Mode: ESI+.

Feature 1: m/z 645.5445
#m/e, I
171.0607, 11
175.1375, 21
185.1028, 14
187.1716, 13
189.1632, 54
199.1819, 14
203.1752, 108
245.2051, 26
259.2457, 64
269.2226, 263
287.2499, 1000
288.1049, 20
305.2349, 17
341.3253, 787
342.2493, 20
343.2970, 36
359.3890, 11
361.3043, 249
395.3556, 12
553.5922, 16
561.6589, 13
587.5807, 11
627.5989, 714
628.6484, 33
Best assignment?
The ion is C41H73O5+. This scan alone may not settle the call. Some main peaks are unassigned, so the spectrum may be mixed. Retention 61.4 min.

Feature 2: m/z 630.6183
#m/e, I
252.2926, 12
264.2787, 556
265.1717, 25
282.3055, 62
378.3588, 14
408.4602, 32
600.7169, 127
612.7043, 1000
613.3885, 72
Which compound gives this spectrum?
The ion is C42H80NO2+. This scan alone may not settle the call. Some main peaks are unassigned, so the spectrum may be mixed. Retention 61.2 min.

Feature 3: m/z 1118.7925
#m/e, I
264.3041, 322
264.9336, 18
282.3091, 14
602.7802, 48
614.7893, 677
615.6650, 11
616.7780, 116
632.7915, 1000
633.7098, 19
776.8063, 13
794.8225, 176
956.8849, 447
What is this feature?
The ion is C60H112NO17+. This scan alone may not settle the call. Some main peaks are unassigned, so the spectrum may be mixed. Retention 61.5 min.

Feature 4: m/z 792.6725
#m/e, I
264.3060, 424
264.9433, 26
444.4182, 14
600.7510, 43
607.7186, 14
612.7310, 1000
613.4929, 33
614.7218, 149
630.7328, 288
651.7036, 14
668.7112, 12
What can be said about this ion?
The ion is C48H90NO7+. This scan alone may not settle the call. Some main peaks are unassigned, so the spectrum may be mixed. Retention 61.1 min.

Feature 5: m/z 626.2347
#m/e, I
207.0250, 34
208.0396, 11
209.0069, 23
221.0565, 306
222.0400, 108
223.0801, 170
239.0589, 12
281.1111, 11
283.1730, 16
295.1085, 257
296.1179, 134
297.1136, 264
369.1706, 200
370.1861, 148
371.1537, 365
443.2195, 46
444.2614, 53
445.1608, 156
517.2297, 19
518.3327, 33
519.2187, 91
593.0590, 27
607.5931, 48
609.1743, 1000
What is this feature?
Likely siloxane background ion. This scan alone may not settle the call. Retention 61.2 min.

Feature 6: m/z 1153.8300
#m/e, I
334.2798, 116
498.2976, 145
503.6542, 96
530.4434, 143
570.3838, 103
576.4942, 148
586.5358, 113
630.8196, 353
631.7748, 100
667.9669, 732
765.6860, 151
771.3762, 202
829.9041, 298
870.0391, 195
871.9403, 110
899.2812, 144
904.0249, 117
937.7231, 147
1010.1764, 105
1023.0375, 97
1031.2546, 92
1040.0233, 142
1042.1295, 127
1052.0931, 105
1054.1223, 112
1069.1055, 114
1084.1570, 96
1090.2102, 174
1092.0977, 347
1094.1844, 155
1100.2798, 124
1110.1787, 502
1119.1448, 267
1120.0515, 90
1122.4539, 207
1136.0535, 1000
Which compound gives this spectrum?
Ion formula probably C60H117N2O18+. This ion alone may not settle the call. Some main peaks are unassigned, so the spectrum may be mixed. Retention 61.6 min.

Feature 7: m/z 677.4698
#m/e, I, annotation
383.1411, 56, C22H24O4P+
439.2041, 160, C26H32O4P+
453.2202, 18, 
495.2661, 19, 
509.2818, 248, C31H42O4P+
565.3448, 1000, C35H50O4P+
621.4074, 181, C39H58O4P+ (loss of C4H8)
659.6830, 12, 
660.6663, 17, 
677.4691, 11, C43H66O4P+ precursor
Which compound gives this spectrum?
Ion formula probably C43H66O4P+. Retention 61.2 min.

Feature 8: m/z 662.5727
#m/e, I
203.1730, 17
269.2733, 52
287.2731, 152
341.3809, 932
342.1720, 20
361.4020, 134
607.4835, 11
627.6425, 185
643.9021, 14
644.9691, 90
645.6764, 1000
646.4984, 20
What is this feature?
Ion formula probably C41H76NO5+. This scan alone may not settle the call. Some main peaks are unassigned, so the spectrum may be mixed. Retention 61.4 min.

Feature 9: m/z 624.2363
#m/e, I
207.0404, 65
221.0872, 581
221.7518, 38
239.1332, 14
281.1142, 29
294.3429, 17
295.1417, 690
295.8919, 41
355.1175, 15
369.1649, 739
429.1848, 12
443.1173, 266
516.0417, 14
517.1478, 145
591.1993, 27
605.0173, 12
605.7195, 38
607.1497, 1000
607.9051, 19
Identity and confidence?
Likely siloxane background ion. This scan alone may not settle the call. Retention 61.1 min.

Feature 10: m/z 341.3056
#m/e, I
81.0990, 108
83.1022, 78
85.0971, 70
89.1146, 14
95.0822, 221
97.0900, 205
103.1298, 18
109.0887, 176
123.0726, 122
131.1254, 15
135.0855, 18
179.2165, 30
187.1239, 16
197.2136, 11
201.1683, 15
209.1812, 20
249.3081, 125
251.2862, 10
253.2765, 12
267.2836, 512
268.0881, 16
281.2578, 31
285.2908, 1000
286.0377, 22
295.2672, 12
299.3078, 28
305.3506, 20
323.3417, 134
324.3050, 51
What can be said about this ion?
The ion is C21H41O3+. This scan alone may not settle the call. Some main peaks are unassigned, so the spectrum may be mixed. Retention 61.6 min.

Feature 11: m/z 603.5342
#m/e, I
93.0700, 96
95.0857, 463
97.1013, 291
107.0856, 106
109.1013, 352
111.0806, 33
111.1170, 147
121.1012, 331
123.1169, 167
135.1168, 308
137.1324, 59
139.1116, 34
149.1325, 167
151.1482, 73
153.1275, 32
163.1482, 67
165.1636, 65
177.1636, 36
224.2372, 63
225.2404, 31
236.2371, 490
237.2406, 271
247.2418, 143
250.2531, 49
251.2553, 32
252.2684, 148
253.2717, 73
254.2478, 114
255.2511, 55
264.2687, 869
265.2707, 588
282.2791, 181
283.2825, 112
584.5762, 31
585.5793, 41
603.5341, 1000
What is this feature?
Ion formula probably C39H71O4+. This scan alone may not settle the call. Retention 61.5 min.

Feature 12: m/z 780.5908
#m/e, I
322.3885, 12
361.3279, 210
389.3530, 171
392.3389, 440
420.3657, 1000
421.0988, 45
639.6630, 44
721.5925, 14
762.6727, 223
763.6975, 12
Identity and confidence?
The ion is C45H83NO7P+. This scan alone may not settle the call. Retention 61.1 min.

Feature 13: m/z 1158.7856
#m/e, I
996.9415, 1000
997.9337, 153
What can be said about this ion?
Ion formula probably C60H113NNaO18+. This scan alone may not settle the call. Retention 61.4 min.

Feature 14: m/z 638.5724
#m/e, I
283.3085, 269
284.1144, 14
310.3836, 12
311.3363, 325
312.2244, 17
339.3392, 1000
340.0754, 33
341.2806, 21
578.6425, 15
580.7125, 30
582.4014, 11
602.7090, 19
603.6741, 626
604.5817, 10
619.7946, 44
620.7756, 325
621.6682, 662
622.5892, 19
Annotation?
Ion formula probably C39H76NO5+. This scan alone may not settle the call. Some main peaks are unassigned, so the spectrum may be mixed. Retention 61.3 min.

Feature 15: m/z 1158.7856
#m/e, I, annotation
347.0953, 10, 
365.1064, 10, 
509.1482, 18, 
527.1583, 20, 
834.6802, 23, C48H93NNaO8+
996.7336, 535, C54H103NNaO13+
997.7362, 78, 
1158.7856, 1000, C60H113NNaO18+ precursor
Annotation?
[M+Na]+ of C60H113NO18; a weak lead is CCCCCCCCCCCCCC=CC(O)C(COC1OC(CO)C(O)C(OC2OC(CO)C(O)C(O)C2O)C1OC1OC(CO)C(O)C(O)C1O)NC(=O)CCCCCCCCCCCCCCCCCCCCCCC or something close to it. Class: Sphingolipids. Retention 61.4 min.
Possible structures for C60H113NO18 [M+Na]+ (probability): CCCCCCCCCCCCCC=CC(O)C(COC1OC(CO)C(O)C(OC2OC(CO)C(O)C(O)C2O)C1OC1OC(CO)C(O)C(O)C1O)NC(=O)CCCCCCCCCCCCCCCCCCCCCCC: 0.28 | CCCCCCCCCCCCCC=CC(O)C(COC1OC(COC2OC(CO)C(OC3OC(CO)C(O)C(O)C3O)C(O)C2O)C(O)C(O)C1O)NC(=O)CCCCCCCCCCCCCCCCCCCCCCC: 0.09 | CCCCCCCCCCCCCC=CC(O)C(COC1OC(CO)C(OC2OC(CO)C(OC3OC(CO)C(O)C(O)C3O)C(O)C2O)C(O)C1O)NC(=O)CCCCCCCCCCCCCCCCCCCCCCC: 0.07 | iGb3Cer d18:1/24:0, CCCCCCCCCCCCCC=CC(O)C(COC1OC(CO)C(OC2OC(CO)C(O)C(OC3OC(CO)C(O)C(O)C3O)C2O)C(O)C1O)NC(=O)CCCCCCCCCCCCCCCCCCCCCCC: 0.05 | not listed: 0.51

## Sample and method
Source: Homo sapiens
Mass spectrometer: LTQ Orbitrap Velos
Treatment: icMERS-CoV infection
Time: 0 h
Material: primary lung fibroblasts
Method: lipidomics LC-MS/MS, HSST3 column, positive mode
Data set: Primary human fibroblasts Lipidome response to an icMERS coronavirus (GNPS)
